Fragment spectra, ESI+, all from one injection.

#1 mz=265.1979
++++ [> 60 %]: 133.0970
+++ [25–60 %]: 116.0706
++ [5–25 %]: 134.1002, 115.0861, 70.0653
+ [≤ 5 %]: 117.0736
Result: By mass alone: 115.0861 C5H11N2O+, 70.0653 C4H8N+. Often a marker: 70.0653 (proline immonium); isomers are possible. No confident formula. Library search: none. Eluted at 1005 s. CE 20.

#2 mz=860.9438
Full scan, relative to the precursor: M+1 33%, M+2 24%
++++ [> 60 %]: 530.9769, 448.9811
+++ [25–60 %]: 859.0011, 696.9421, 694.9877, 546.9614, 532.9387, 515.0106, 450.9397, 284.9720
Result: Likely salt cluster ion: C17H28O22PNa9K+. Eluted at 1091 s. CE 20.

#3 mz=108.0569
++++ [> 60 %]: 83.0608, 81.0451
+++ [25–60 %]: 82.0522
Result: The ion is C5H6N3+. A better scan would help confirm this. Eluted at 775 s. CE 20.
Annotated peaks: 81.0451 C4H5N2+ (HCN lost)

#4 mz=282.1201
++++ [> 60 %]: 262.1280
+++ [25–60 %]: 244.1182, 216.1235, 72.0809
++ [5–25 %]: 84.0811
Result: By mass alone: 84.0811 C5H10N+, 72.0809 C4H10N+. Often a marker: 84.0811 (lysine or pipecolate immonium); isomers are possible. No confident formula. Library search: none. Eluted at 661 s. CE 20.

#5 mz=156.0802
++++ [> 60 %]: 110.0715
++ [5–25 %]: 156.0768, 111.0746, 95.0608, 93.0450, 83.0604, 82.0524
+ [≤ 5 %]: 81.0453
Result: Formula candidates: C4H15NO3P+, score 0.15. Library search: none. Eluted at 784 s. CE 20.

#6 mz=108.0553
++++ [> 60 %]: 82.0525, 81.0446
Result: Ion C5H6N3+, likely [M+H]+ of C5H5N3; structure open. Eluted at 811 s. CE 20.
Annotated peaks: 81.0446 C4H5N2+ (HCN lost)

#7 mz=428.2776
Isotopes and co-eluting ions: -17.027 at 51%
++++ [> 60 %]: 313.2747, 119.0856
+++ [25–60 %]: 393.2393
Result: Probably LPA 16:0, C19H39O7P, as [M+NH4]+. A better scan would help confirm this. Eluted at 1800 s. CE 20.
Annotated peaks: 119.0856 C9H11+; 393.2393 C19H38O6P+ (H2O + NH3 lost)

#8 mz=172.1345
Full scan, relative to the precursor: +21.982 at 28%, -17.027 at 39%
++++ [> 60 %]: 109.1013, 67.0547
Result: The ion is C9H18NO2+. Eluted at 1649 s. CE 20.
Annotated peaks: 67.0547 C5H7+ (C4H11NO2 lost); 109.1013 C8H13+ (CH5NO2 lost)

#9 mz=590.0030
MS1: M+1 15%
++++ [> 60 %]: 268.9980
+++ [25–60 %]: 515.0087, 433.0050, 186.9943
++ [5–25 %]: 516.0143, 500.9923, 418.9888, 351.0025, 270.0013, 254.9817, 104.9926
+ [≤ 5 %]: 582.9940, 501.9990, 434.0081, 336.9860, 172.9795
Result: Reads as multiply charged ion. Another ion of the same compound would help confirm this. Eluted at 1041 s. CE 20.

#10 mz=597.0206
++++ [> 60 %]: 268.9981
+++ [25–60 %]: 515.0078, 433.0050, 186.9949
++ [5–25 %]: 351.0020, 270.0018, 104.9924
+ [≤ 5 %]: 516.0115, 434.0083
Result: Likely salt cluster ion: C14H21O14Na8+. Eluted at 1060 s. CE 20.

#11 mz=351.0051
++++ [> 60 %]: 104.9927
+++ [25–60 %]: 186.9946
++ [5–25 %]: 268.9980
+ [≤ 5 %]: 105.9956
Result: Likely salt cluster ion: C8H12O8Na5+. Eluted at 1026 s. CE 20.

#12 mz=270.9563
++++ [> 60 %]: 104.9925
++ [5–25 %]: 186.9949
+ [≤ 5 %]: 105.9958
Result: Likely salt cluster ion: C5H7O6Na3K+. The spectrum may be mixed. Eluted at 1080 s. CE 20.

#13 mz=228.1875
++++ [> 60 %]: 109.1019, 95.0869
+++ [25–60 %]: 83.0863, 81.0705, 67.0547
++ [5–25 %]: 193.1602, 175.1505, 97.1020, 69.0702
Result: No confident formula. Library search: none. Eluted at 1654 s. CE 20.

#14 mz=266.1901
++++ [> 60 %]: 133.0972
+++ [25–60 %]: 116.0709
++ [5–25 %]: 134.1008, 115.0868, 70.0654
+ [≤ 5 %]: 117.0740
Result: The ion is C10H25N4O4+. The selected precursor is its M+1 isotope peak. Eluted at 998 s. CE 20.

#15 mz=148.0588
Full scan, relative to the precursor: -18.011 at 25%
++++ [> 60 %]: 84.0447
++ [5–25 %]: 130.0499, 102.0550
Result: Best structure, with high confidence: glutamic acid, NC(CCC(=O)O)C(=O)O (C5H9NO4, [M+H]+). Class: Carboxylic acids and derivatives. Eluted at 677 s. CE 20.
Annotated peaks: 84.0447 C4H6NO+ (CH2O2 + H2O lost); 102.0550 C4H8NO2+ (CH2O2 lost); 130.0499 C5H8NO3+ (H2O lost)
Possible structures for C5H9NO4 [M+H]+ (probability): glutamic acid, NC(CCC(=O)O)C(=O)O: 0.94; not listed: 0.06

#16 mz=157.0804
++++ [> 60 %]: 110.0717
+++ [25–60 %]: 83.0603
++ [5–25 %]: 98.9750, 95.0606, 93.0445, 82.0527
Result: [M+H]+ of C6H9N3O2, probably histidine, NC(Cc1c[nH]cn1)C(=O)O. The selected precursor is its M+1 isotope peak. Eluted at 881 s. CE 20.

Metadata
Species: Homo sapiens
MS platform: Bruker Impact II QqTOF
Preparation in this study: Serum extracted with methanol and methyl tert-butyl ether, polar phase reconstituted in acetonitrile/water; HILIC (SeQuant ZIC-pHILIC) LC-MS/MS on Bruker Impact II QqTOF, data-dependent acquisition, positive mode.
Clinical group: compensated NAFLD-related cirrhosis
Method: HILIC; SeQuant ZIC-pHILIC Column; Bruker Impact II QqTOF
Material: serum
Sample: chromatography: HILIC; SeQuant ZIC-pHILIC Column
Project: Cirrhosis-related metabolomics study
Accession: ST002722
